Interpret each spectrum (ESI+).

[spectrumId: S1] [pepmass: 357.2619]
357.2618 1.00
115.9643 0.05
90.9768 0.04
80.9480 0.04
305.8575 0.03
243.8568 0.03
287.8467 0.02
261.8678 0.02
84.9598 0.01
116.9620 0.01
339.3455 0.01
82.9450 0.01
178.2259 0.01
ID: Ion formula probably C18H38NaO5+. Another ion of the same compound would help confirm this. Energy setting: 40.

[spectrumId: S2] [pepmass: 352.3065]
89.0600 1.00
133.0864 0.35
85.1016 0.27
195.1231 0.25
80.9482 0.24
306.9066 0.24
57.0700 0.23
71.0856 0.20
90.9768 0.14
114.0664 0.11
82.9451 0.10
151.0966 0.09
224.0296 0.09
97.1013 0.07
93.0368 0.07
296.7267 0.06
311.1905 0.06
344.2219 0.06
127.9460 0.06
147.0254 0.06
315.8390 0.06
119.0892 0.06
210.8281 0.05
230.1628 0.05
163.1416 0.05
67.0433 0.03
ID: [M+NH4]+ of C18H38O5; a weak lead is 2-[2-[2-(2-decoxyethoxy)ethoxy]ethoxy]ethanol, CCCCCCCCCCOCCOCCOCCOCCO or something close to it. Class: Organooxygen compounds. Energy setting: 30.
Assigned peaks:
  m/z 57.0700 C4H9+
  m/z 71.0856 C5H11+
  m/z 85.1016 C6H13+
  m/z 97.1013 C7H13+
  m/z 151.0966 C6H15O4+
  m/z 195.1231 C8H19O5+ (loss of C10H23N)
Ranked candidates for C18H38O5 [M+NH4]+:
  2-[2-[2-(2-decoxyethoxy)ethoxy]ethoxy]ethanol, CCCCCCCCCCOCCOCCOCCOCCO (57%)
  2-[2-[2-[2-(8-methylnonoxy)ethoxy]ethoxy]ethoxy]ethanol, CC(C)CCCCCCCOCCOCCOCCOCCO (7%)
  none of these (36%)

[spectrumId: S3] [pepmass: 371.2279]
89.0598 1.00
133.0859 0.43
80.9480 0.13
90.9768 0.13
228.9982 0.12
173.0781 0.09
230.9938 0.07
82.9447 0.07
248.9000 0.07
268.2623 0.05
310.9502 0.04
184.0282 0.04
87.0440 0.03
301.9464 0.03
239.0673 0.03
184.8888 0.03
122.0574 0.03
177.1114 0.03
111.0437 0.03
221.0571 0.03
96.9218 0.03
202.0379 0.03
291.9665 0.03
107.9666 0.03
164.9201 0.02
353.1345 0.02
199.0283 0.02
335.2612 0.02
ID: [M+H]+ of C16H34O9; best candidate, uncertain: Octaethylene glycol, OCCOCCOCCOCCOCCOCCOCCOCCO. Energy setting: 30.
Assigned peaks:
  m/z 89.0598 C4H9O2+
  m/z 133.0859 C6H13O3+
Ranked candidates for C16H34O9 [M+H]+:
  Octaethylene glycol, OCCOCCOCCOCCOCCOCCOCCOCCO (67%)
  none of these (33%)

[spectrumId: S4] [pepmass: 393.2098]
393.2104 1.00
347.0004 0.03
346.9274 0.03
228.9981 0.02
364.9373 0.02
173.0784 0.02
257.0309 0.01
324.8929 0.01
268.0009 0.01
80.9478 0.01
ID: Composition C16H34NaO9+; not identified further. A better scan would help confirm this. Energy setting: 10.

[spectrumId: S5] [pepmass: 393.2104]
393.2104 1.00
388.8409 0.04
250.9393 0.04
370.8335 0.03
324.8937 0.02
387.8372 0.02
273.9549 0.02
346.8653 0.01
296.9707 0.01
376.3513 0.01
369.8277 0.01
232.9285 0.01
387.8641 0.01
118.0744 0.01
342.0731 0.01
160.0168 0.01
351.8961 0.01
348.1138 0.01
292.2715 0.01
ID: Composition C16H34NaO9+; not identified further. A better scan would help confirm this. Energy setting: 10.

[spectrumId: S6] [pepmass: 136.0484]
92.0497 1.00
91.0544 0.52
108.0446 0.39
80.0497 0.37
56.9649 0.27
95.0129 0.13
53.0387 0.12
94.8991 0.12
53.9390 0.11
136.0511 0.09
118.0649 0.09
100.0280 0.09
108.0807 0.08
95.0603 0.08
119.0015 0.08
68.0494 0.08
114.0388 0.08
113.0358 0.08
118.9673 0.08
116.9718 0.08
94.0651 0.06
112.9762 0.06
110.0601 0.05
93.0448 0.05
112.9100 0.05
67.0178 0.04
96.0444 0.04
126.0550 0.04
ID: Likely formula C6H5N3O ([M+H]+, ion C6H6N3O+). Energy setting: 30.

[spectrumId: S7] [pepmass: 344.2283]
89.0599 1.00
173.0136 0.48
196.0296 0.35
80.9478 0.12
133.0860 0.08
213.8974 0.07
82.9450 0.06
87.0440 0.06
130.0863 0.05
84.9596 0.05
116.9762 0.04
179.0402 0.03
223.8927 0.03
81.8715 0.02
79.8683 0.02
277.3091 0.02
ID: [M+NH4]+ of C14H30O8, probably heptaethylene glycol, OCCOCCOCCOCCOCCOCCOCCO. Class: Organooxygen compounds. Energy setting: 50.
Assigned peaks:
  m/z 87.0440 C4H7O2+
  m/z 89.0599 C4H9O2+ (*CCOCCO)
  m/z 133.0860 C6H13O3+ (*CCOCCOCCO)
Ranked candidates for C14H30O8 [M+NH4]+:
  heptaethylene glycol, OCCOCCOCCOCCOCCOCCOCCO (71%)
  none of these (29%)

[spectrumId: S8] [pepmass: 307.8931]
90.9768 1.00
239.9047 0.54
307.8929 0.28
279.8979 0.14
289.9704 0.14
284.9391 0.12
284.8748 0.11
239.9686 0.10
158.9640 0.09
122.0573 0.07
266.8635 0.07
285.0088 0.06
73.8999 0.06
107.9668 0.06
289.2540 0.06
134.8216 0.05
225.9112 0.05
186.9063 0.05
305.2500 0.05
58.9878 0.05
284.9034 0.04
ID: Likely inorganic or metal-containing ion. Energy setting: 10.

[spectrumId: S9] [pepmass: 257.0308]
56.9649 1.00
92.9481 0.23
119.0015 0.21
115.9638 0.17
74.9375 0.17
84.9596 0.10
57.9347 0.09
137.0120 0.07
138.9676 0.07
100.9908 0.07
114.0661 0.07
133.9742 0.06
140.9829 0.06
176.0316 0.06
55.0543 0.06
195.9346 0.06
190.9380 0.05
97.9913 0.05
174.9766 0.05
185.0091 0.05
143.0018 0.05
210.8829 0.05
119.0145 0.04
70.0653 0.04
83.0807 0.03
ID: Likely inorganic or metal-containing ion. A better scan would help confirm this. Energy setting: 60.

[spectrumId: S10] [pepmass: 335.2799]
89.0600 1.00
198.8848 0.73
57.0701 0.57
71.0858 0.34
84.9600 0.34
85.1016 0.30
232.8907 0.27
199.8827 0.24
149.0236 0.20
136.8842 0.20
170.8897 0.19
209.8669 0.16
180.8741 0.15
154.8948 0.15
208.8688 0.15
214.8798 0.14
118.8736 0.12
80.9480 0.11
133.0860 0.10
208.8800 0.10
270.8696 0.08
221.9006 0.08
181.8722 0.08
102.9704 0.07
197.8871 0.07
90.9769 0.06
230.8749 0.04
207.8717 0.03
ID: Likely formula C18H38O5 ([M+H]+, ion C18H39O5+). Much of the strong signal is not assigned to this ion. Energy setting: 40.

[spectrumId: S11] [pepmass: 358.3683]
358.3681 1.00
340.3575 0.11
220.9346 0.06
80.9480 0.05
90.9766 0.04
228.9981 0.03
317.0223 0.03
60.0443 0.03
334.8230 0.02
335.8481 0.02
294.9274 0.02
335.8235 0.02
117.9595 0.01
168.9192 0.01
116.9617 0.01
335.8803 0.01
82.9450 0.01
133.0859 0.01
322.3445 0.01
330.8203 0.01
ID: Ion formula probably C22H48NO2+. Energy setting: 20.

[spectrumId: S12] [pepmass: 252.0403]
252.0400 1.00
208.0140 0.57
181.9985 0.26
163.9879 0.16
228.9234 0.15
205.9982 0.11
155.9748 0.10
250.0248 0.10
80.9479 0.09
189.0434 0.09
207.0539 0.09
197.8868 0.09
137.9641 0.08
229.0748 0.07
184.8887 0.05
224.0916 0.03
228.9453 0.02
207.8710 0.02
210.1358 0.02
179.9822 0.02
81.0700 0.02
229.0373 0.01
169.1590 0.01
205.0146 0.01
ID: Likely iron adduct ion: FeC6H16N2O5+. Energy setting: 20.

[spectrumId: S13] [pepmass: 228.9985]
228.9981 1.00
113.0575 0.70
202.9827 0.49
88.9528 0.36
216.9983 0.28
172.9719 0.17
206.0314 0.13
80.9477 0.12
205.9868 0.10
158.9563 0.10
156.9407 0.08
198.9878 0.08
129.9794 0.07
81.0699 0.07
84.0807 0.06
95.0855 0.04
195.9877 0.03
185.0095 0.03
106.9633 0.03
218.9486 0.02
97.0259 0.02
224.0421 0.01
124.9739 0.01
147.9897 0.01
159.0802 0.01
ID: Losses from the precursor: CH2O to 198.9878. No formula scored well. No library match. Energy setting: 30.

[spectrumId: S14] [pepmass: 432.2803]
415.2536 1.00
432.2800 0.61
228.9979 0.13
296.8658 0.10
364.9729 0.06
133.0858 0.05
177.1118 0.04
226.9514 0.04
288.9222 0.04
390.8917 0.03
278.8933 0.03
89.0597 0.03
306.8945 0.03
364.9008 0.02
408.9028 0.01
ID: [M+NH4]+ of C18H38O10, probably Nonaethylene glycol, OCCOCCOCCOCCOCCOCCOCCOCCOCCO. Energy setting: 10.
Assigned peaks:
  m/z 133.0858 C6H13O3+ (*CCOCCOCCO)
  m/z 177.1118 C8H17O4+ (*CCOCCOCCOCCO)
  m/z 415.2536 C18H39O10+ (loss of NH3)
  m/z 432.2800 C18H42NO10+ (precursor)
Ranked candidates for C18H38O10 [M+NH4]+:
  Nonaethylene glycol, OCCOCCOCCOCCOCCOCCOCCOCCOCCO (75%)
  none of these (25%)

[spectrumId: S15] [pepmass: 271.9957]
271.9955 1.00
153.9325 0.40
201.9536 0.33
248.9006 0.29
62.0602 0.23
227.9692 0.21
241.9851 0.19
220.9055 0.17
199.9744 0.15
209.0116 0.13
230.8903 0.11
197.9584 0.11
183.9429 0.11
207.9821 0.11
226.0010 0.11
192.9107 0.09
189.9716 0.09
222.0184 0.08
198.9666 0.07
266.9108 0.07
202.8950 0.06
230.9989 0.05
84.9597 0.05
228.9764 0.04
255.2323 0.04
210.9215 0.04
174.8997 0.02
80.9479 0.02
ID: Likely inorganic or metal-containing ion. Energy setting: 20.

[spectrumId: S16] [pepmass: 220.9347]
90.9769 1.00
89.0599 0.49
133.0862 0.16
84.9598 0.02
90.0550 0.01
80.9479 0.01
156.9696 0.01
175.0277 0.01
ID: Likely inorganic or metal-containing ion. A better scan would help confirm this. Energy setting: 20.

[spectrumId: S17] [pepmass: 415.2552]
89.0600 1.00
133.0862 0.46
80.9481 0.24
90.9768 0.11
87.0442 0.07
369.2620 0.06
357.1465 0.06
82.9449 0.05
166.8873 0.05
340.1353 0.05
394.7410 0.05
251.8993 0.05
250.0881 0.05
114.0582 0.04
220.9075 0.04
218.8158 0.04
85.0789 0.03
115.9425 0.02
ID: [M+H]+ of C18H38O10; best candidate, uncertain: Nonaethylene glycol, OCCOCCOCCOCCOCCOCCOCCOCCOCCO. Energy setting: 30.
Assigned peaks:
  m/z 87.0442 C4H7O2+
  m/z 89.0600 C4H9O2+
  m/z 133.0862 C6H13O3+
Ranked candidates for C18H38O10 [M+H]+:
  Nonaethylene glycol, OCCOCCOCCOCCOCCOCCOCCOCCOCCO (69%)
  none of these (31%)

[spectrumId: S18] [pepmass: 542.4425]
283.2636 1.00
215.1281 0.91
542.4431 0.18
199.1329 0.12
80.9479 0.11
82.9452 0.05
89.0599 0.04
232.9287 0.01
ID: Ranked ion formulas (unconfirmed): C31H60NO6+ (79% of fragment height). Assuming C31H60NO6+: fragments: 283.2636 C18H35O2+, 215.1281 C11H19O4+, 199.1329 C11H19O3+. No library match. Energy setting: 30.

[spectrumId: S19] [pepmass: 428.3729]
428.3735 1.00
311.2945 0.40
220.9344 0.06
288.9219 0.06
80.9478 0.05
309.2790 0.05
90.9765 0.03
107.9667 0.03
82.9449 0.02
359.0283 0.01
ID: Ion formula probably C25H50NO4+. Energy setting: 20.
Assigned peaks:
  m/z 309.2790 C20H37O2+ (loss of C5H13NO2)
  m/z 311.2945 C20H39O2+ (loss of C5H11NO2)
  m/z 428.3735 C25H50NO4+ (precursor)

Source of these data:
Organism listed for the study: Homo sapiens
Data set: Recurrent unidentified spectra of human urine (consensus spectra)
